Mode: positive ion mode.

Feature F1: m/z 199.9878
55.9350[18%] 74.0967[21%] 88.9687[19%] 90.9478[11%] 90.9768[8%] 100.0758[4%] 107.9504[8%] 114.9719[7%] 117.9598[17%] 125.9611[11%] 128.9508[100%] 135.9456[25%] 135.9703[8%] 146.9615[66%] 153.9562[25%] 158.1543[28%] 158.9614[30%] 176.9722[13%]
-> Reads as inorganic or metal-containing ion. (p = 0.80). Eluted at 439 s.

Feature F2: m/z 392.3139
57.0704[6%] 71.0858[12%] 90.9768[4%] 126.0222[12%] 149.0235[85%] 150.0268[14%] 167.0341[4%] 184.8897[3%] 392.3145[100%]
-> Ion formula C22H43NNaO3+; adduct and structure open. Another ion of the same compound would help confirm this. Eluted at 440 s.

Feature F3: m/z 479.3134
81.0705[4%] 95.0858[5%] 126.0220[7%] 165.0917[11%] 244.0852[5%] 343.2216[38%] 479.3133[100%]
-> Tentative composition C29H44NaO4+. A better scan would help confirm this. Eluted at 441 s.

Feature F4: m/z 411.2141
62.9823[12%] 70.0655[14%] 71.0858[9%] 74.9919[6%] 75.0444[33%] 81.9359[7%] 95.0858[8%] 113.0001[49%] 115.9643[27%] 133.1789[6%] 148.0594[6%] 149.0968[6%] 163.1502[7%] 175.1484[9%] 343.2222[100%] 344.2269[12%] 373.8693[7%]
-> By mass alone: 149.0968 C10H13O+, 95.0858 C7H11+, 75.0444 C3H7O2+, 71.0858 C5H11+, 70.0655 C4H8N+. No confident formula. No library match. Eluted at 442 s.

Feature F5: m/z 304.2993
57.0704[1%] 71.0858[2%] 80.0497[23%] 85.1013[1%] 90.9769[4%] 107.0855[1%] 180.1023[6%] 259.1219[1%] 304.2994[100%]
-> [M]+ of C21H38N; probably Cetylpyridinium, CCCCCCCCCCCCCCCC[n+]1ccccc1 or a near isomer. Likely class: Pyridines and derivatives. (p = 0.89). Eluted at 443 s.
Chance of each structure for C21H38N [M]+: Cetylpyridinium, CCCCCCCCCCCCCCCC[n+]1ccccc1 (0.89); other (0.11)
Peaks: 304.2994 C21H38N+ precursor; 107.0855 C8H11+ loss of C13H27N; 85.1013 C6H13+; 80.0497 C5H6N+; 71.0858 C5H11+; 57.0704 C4H9+

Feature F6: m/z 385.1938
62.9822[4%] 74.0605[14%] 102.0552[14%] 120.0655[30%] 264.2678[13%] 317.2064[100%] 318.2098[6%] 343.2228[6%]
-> By mass alone: 120.0655 C4H10NO3+, 102.0552 C4H8NO2+, 74.0605 C3H8NO+. No confident formula. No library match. Eluted at 443 s.

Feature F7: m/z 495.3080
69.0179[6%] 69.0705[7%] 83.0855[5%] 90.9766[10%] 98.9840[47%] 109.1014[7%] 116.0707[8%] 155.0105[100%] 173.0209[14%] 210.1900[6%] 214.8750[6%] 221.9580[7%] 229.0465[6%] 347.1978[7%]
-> Ion C24H48O8P+, likely [M+H]+ of C24H47O8P; structure open. Likely class: Glycerophospholipids. (p = 0.95). Eluted at 443 s.
Peaks: 347.1978 C17H32O5P+ loss of C7H16O3; 229.0465 C6H14O7P+; 173.0209 C3H10O6P+; 155.0105 C3H8O5P+; 109.1014 C8H13+; 98.9840 H4O4P+; 83.0855 C6H11+; 69.0705 C5H9+

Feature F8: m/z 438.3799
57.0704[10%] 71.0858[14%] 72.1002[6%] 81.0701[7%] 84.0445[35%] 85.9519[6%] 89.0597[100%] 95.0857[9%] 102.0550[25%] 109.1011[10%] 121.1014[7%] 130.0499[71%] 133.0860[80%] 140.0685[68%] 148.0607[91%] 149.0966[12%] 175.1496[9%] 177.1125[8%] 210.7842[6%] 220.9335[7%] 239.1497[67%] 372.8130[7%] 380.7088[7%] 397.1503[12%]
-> Ion formula C23H52NO6+; adduct and structure open. A better scan would help confirm this. (p = 0.93). Eluted at 444 s.
Peaks: 239.1497 C10H23O6+ loss of C13H29N; 149.0966 C10H13O+; 121.1014 C9H13+; 109.1011 C8H13+; 95.0857 C7H11+; 81.0701 C6H9+; 71.0858 C5H11+; 57.0704 C4H9+

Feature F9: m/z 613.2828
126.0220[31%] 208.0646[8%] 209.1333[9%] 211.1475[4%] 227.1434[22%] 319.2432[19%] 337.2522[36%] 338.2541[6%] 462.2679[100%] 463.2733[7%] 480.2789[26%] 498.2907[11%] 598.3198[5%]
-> Tentatively 3-Sulfocholyltaurine, CC(CCC(=O)NCCS(=O)(=O)O)C1CCC2C3C(O)CC4CC(OS(=O)(=O)O)CCC4(C)C3CC(O)C12C or a related isomer (C26H45NO10S2, [M+NH4]+). Likely class: Steroids and steroid derivatives. (p = 0.52). Eluted at 444 s.
Chance of each structure for C26H45NO10S2 [M+NH4]+: 3-Sulfocholyltaurine, CC(CCC(=O)NCCS(=O)(=O)O)C1CCC2C3C(O)CC4CC(OS(=O)(=O)O)CCC4(C)C3CC(O)C12C (0.28); CC(CCC(=O)NCCS(=O)(=O)O)C1CCC2C3C(OS(=O)(=O)O)CC4CC(O)CCC4(C)C3CC(O)C12C (0.14); CC(CCC(=O)NCCS(=O)(=O)O)C1CCC2C3C(O)CC4CC(O)CCC4(C)C3CC(OS(=O)(=O)O)C12C (in silico) (0.03); other (0.55)
Peaks: 498.2907 C23H48NO6S2+ loss of C3HNO4; 480.2789 C22H42NO10+ loss of C4H7NS2; 462.2679 C22H40NO9+ loss of C4H9NOS2; 227.1434 C16H19O+; 211.1475 C16H19+; 209.1333 C16H17+; 208.0646 C7H14NO4S+; 126.0220 C2H8NO3S+

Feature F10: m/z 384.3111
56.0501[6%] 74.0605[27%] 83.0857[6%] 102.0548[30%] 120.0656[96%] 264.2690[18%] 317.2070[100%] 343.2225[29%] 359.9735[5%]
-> Ion formula C22H42NO4+; adduct and structure open. (p = 1.00). Eluted at 444 s.
Peaks: 264.2690 C18H34N+ loss of C4H8O4; 120.0656 C4H10NO3+; 102.0548 C4H8NO2+; 83.0857 C6H11+; 74.0605 C3H8NO+; 56.0501 C3H6N+

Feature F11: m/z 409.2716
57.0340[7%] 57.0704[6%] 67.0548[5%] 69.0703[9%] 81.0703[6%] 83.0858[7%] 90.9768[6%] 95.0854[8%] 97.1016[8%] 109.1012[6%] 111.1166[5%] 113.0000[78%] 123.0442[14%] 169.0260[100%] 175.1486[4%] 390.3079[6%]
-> Ion C20H42O6P+, likely [M+H]+ of C20H41O6P; structure open. (p = 0.89). Eluted at 445 s.
Chance of each structure for C20H41O6P [M+H]+: CCCCCCCCCCCCCCCC1OCC(COP(=O)(O)OC)O1 (in silico) (0.19); other (0.81)
Peaks: 175.1486 C13H19+; 169.0260 C4H10O5P+; 123.0442 C7H7O2+; 113.0000 CH6O4P+; 111.1166 C8H15+; 109.1012 C8H13+; 97.1016 C7H13+; 95.0854 C7H11+; 83.0858 C6H11+; 81.0703 C6H9+; 69.0703 C5H9+; 67.0548 C5H7+; 57.0704 C4H9+; 57.0340 C3H5O+

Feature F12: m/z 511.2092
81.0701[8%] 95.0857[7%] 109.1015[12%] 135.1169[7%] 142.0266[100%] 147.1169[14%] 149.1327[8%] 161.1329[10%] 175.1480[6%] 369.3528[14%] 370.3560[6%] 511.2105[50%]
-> Tentative composition C30H32NaO6+. A better scan would help confirm this. (p = 0.85). Eluted at 446 s.
Peaks: 511.2105 C30H32NaO6+ precursor; 175.1480 C13H19+; 161.1329 C12H17+; 149.1327 C11H17+; 147.1169 C11H15+; 142.0266 C6H6O4+•; 135.1169 C10H15+; 109.1015 C8H13+; 95.0857 C7H11+; 81.0701 C6H9+

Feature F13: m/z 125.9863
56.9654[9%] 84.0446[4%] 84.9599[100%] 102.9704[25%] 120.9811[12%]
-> Reads as calcium adduct ion (CaC3H4NO2+). (p = 0.65). Eluted at 447 s.

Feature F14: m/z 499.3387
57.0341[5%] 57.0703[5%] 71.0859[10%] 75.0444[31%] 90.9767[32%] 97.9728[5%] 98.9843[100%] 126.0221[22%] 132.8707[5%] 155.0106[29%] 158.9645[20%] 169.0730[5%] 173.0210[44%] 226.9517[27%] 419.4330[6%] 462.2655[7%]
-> A weak lead: LPG O-18:0, C24H51O8P, [M+H]+. (p = 0.54). Eluted at 448 s.
Peaks: 173.0210 C3H10O6P+; 155.0106 C3H8O5P+; 98.9843 H4O4P+; 75.0444 C3H7O2+; 71.0859 C5H11+; 57.0703 C4H9+; 57.0341 C3H5O+

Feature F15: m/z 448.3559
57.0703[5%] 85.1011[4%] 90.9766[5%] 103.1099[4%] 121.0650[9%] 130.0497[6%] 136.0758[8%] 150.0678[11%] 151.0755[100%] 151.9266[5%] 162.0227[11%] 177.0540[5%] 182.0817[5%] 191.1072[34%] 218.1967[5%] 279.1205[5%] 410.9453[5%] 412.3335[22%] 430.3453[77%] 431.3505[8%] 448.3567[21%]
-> Precursor loses H2O to 430.3453. By mass alone: 136.0758 C8H10NO+, 130.0497 C5H8NO3+, 121.0650 C8H9O+, 57.0703 C4H9+. Ranked ion formulas (unconfirmed): C24H51NO4P+ 0.18. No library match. Eluted at 451 s.

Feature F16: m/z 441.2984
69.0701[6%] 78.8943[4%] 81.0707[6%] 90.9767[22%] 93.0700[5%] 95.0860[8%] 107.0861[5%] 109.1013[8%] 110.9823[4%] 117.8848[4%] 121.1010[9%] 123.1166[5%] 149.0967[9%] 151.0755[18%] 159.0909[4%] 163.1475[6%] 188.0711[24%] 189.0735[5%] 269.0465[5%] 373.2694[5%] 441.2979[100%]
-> Ion C26H42NaO4+, likely [M+Na]+ of C26H42O4; structure open. A better scan would help confirm this. (p = 0.82). Eluted at 451 s.
Chance of each structure for C26H42O4 [M+Na]+: Maxacalcitol, C=C1C(=CC=C2CCCC3(C)C2CCC3C(C)OCCC(C)(C)O)CC(O)CC1O (0.32); CCC1C(=O)C2C3CCC(C(C)CCC(=O)O)C3(C)CCC2C2(C)CCC(O)CC12 (0.08); CC(CCCC(C)(C)O)C1CCC2C(=CC=C3CC(O)CC(O)C3=O)CCCC21C (0.05); other (0.55)
Peaks: 441.2979 C26H42NaO4+ precursor; 163.1475 C12H19+; 151.0755 C9H11O2+; 149.0967 C10H13O+; 123.1166 C9H15+; 121.1010 C9H13+; 109.1013 C8H13+; 107.0861 C8H11+; 95.0860 C7H11+; 93.0700 C7H9+; 81.0707 C6H9+; 69.0701 C5H9+

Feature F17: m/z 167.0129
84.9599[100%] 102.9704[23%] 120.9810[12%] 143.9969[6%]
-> Reads as inorganic or metal-containing ion. (p = 0.80). Eluted at 453 s.

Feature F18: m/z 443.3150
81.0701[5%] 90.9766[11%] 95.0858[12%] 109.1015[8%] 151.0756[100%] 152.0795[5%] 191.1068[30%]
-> Tentatively COc1cc(C)c2c(c1)CCC(C)(CCC=C(C)CCC=C(C)CCCC(C)C(=O)O)O2 or a related isomer (C28H42O4, [M+H]+). (p = 0.52). Eluted at 454 s.
Chance of each structure for C28H42O4 [M+H]+: CC(=CCCC1(C)CCc2c(C)c(O)cc(C)c2O1)CCC=C(C)CCCC(C)C(=O)O (0.14); CC(=CCCC1(C)CCc2cc(O)c(C)c(C)c2O1)CCC=C(C)CCCC(C)C(=O)O (in silico) (0.10); COC(=O)C(C)CCCC(C)=CCCC(C)=CCCC1(C)CCc2cc(O)cc(C)c2O1 (0.08); COc1cc(C)c2c(c1)CCC(C)(CCC=C(C)CCC=C(C)CCCC(C)C(=O)O)O2 (0.07); other (0.61)
Peaks: 191.1068 C12H15O2+; 151.0756 C9H11O2+; 109.1015 C8H13+; 95.0858 C7H11+; 81.0701 C6H9+

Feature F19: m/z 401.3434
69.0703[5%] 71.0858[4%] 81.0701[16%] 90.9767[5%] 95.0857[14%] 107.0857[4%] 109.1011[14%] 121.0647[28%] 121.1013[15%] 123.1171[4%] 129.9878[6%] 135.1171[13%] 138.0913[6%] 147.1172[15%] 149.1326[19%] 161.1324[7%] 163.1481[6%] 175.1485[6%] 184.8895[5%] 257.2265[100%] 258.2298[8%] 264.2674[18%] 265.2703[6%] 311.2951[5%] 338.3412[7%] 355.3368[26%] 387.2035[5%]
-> Ion C27H45O2+, likely [M+H]+ of C27H44O2; structure open. (p = 0.79). Eluted at 456 s.
Chance of each structure for C27H44O2 [M+H]+: CC(C=O)CCC1OC2CC3C4CCC5CCCCC5(C)C4CCC3(C)C2C1C (0.17); Sapogenins, CC1CCC2(OC1)OC1CC3C4CCC5CCCCC5(C)C4CCC3(C)C1C2C (0.14); CC(C)CCCC1C(=O)OC2CC3C4CCC5CCCCC5(C)C4CCC3(C)C21 (in silico) (0.05); CC(CO)CCC=C1CC2C(CC3C4CCC5CCCCC5(C)C4CCC23C)O1 (0.04); other (0.60)
Peaks: 355.3368 C26H43+ loss of CH2O2; 311.2951 C20H39O2+ loss of C7H6; 257.2265 C19H29+ loss of C8H16O2; 175.1485 C13H19+; 163.1481 C12H19+; 161.1324 C12H17+; 149.1326 C11H17+; 147.1172 C11H15+; 135.1171 C10H15+; 123.1171 C9H15+; 121.1013 C9H13+; 121.0647 C8H9O+; 109.1011 C8H13+; 107.0857 C8H11+; 95.0857 C7H11+; 81.0701 C6H9+; 71.0858 C5H11+; 69.0703 C5H9+
